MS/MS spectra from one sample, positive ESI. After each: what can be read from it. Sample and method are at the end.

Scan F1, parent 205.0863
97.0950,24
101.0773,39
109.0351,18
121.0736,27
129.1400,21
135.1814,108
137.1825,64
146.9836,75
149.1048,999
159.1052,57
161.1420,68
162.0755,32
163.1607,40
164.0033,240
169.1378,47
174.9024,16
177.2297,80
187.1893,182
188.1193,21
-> Ion formula probably C12H13O3+. A better scan would help confirm this. Some main peaks are unassigned, so the spectrum may be mixed. RT = 33.0 min

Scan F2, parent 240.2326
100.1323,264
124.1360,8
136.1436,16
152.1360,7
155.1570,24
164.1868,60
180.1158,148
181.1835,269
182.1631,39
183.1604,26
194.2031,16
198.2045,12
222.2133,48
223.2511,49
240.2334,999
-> Ion formula probably C15H30NO+. A better scan would help confirm this. RT = 33.0 min

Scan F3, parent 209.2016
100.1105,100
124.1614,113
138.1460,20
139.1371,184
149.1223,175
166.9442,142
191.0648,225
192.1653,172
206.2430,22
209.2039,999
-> Ion formula C13H25N2+; adduct and structure open. A better scan would help confirm this. RT = 33.1 min

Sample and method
MS platform: LTQ Velos ETD
Method: lipidomics LC-MS/MS positive mode
Run type: blank
Title: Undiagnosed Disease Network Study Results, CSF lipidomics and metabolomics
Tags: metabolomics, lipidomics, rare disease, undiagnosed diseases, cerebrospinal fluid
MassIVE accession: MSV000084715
